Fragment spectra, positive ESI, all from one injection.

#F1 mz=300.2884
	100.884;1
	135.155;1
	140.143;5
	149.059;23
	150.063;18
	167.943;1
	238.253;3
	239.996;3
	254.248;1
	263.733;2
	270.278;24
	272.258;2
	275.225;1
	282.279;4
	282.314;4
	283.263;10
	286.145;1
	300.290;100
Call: Ion C18H38NO2+, likely [M+H]+ of C18H37NO2; structure open. Elutes at 26.1 min.

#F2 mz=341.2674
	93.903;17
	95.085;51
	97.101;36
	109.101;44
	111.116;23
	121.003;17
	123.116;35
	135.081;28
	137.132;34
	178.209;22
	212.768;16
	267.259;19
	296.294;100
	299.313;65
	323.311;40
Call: Ion formula probably C20H37O4+. This ion alone may not settle the call. Elutes at 26.8 min.

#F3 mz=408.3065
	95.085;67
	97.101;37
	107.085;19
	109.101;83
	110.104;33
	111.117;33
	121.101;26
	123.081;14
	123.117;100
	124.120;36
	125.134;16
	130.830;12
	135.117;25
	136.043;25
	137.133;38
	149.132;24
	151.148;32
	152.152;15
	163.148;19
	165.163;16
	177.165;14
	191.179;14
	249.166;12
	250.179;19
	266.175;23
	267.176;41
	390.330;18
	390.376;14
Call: Fragments with one fitting formula: 165.163 C12H21+, 163.148 C12H19+, 151.148 C11H19+, 149.132 C11H17+, 137.133 C10H17+, 135.117 C10H15+, 123.117 C9H15+, 123.081 C8H11O+, 121.101 C9H13+, 111.117 C8H15+, 109.101 C8H13+, 107.085 C8H11+, 97.101 C7H13+, 95.085 C7H11+. No formula scored well. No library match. Elutes at 26.1 min.

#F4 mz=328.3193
	95.085;8 <C7H11+>
	97.101;14 <C7H13+>
	109.100;5 <C8H13+>
	111.116;8 <C8H15+>
	137.023;5
	156.174;92 <C10H22N+ loss of C10H20O2>
	160.169;9 <C9H22NO+ loss of C11H20O>
	184.205;16 <C12H26N+ loss of C8H16O2>
	212.237;100 <C14H30N+ loss of C6H12O2>
	215.070;6
	216.232;10 <C13H30NO+ loss of C7H12O>
	254.283;6 <C17H36N+ loss of C3H6O2>
	267.267;15 <C18H35O+ loss of C2H7NO>
	268.299;37 <C18H38N+ loss of C2H4O2>
	280.299;9 <C19H38N+ loss of CH4O2>
	282.315;24 <C19H40N+ loss of CH2O2>
	286.310;10 <C18H40NO+ loss of C2H2O>
	298.310;40 <C19H40NO+ loss of CH2O>
	300.327;5 <C19H42NO+ loss of CO>
	310.310;72 <C20H40NO+ loss of H2O>
	310.346;25
	311.293;11 <C20H39O2+ loss of NH3>
Call: [M+H]+ of C20H41NO2; probably NAE 18:0, CCCCCCCCCCCCCCCCCC(=O)NCCO or a near isomer. Elutes at 26.5 min.
Chance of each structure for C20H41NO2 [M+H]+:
  NAE 18:0, CCCCCCCCCCCCCCCCCC(=O)NCCO (0.33)
  something else (0.67)

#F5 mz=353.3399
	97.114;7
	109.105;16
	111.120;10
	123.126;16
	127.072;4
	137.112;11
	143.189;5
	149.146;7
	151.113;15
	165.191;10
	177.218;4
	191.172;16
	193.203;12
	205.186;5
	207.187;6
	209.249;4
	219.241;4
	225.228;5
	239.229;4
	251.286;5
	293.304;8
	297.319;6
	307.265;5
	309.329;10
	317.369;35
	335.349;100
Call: Ion formula C23H45O2+; adduct and structure open. A better scan would help confirm this. Much of the strong signal is not assigned to this ion. Elutes at 27.0 min.

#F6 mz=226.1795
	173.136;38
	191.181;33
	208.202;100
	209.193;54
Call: Ion formula probably C13H24NO2+. This ion alone may not settle the call. Much of the strong signal is not assigned to this ion. Elutes at 26.2 min.

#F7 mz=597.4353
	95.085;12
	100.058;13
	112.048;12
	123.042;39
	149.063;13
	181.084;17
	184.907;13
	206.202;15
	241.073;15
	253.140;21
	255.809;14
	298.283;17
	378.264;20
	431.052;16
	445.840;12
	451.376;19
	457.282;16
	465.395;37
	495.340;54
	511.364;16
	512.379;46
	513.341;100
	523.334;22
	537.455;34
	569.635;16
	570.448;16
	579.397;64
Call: Precursor loses C5H8O4 to 465.395, C6H10O4 to 451.376. Fragments with one fitting formula: 95.085 C7H11+. No formula scored well. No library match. Elutes at 27.2 min.

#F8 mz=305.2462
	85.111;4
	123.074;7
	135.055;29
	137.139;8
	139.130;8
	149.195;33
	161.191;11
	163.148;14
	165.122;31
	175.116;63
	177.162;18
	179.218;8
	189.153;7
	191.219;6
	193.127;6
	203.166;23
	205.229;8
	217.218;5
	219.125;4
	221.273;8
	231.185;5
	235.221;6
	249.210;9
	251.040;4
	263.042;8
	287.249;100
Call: Ion formula C20H33O2+; adduct and structure open. A better scan would help confirm this. Much of the strong signal is not assigned to this ion. Elutes at 26.9 min.

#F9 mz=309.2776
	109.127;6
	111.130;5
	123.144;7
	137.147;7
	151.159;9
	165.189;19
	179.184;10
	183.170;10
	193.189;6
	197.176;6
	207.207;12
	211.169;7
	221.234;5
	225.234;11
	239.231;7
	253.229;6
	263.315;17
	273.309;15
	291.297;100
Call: Ion formula probably C20H37O2+. Much of the strong signal is not assigned to this ion. Elutes at 26.2 min.

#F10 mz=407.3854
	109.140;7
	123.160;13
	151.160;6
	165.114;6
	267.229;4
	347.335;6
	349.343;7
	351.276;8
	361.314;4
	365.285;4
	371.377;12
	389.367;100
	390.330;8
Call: Ion formula probably C27H51O2+. A better scan would help confirm this. Much of the strong signal is not assigned to this ion. Elutes at 26.7 min.

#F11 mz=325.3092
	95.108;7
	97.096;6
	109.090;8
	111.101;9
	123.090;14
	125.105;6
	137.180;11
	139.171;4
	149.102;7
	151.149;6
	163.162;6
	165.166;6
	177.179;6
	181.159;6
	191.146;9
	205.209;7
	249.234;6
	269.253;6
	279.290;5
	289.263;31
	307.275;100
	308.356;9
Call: Ion formula C21H41O2+; adduct and structure open. A better scan would help confirm this. Much of the strong signal is not assigned to this ion. Elutes at 26.4 min.

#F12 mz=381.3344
	109.075;6
	123.095;5
	137.140;9
	151.101;9
	195.108;6
	237.200;4
	279.254;5
	307.242;5
	325.280;44
	335.368;36
	345.323;11
	363.323;100 <C24H43O2+ loss of H2O>
Call: Ion formula C24H45O3+; adduct and structure open. A better scan would help confirm this. Elutes at 27.3 min.

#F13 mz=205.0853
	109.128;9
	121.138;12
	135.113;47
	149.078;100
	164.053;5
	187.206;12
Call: Ion formula probably C12H13O3+. A better scan would help confirm this. Much of the strong signal is not assigned to this ion. Elutes at 26.2 min.

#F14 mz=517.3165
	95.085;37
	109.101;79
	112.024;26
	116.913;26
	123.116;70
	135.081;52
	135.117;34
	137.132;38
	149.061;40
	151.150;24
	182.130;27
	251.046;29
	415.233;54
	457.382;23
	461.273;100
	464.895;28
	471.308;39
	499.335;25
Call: Fragments with one fitting formula: 137.132 C10H17+, 135.117 C10H15+, 135.081 C9H11O+, 123.116 C9H15+, 109.101 C8H13+, 95.085 C7H11+. No formula scored well. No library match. Elutes at 27.1 min.

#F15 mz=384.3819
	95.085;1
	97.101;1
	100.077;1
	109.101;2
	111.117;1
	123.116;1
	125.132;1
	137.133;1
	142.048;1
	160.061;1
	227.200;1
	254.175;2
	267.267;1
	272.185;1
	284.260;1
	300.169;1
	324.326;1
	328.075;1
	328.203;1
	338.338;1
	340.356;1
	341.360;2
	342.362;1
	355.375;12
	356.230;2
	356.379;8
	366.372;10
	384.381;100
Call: Ion formula probably C24H50NO2+. Elutes at 26.6 min.

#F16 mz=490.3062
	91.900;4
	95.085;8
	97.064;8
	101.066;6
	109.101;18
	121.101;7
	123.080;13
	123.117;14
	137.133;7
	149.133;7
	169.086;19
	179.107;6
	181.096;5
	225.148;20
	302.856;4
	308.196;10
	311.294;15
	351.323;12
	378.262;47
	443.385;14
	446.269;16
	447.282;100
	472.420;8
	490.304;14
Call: Ion formula probably C28H45NO4P+. This ion alone may not settle the call. Elutes at 26.6 min.

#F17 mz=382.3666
	326.306;7 <C20H40NO2+ loss of C4H8>
	336.355;9
	340.377;18
	354.350;100
	364.290;28
	365.342;5 <C24H45O2+ loss of NH3>
Call: Ion formula C24H48NO2+; adduct and structure open. A better scan would help confirm this. Elutes at 26.8 min.

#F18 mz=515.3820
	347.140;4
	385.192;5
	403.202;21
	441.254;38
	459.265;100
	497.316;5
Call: Ion formula probably C31H51N2O4+. A better scan would help confirm this. Much of the strong signal is not assigned to this ion. Elutes at 26.8 min.

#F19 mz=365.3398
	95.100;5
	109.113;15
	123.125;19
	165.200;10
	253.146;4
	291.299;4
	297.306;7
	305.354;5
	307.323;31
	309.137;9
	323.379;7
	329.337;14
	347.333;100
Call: Ion formula C24H45O2+; adduct and structure open. A better scan would help confirm this. Elutes at 27.1 min.

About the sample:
Organism: Homo sapiens
Acquired on: LTQ Orbitrap Velos
Sample metadata: material: primary human microvascular endothelial cells; method: lipidomics, positive mode, HSS T3 column, LTQ Orbitrap Velos; treatment: mock infection; time: 0 h; extract: MPLEx chloroform phase (lipids)
Study: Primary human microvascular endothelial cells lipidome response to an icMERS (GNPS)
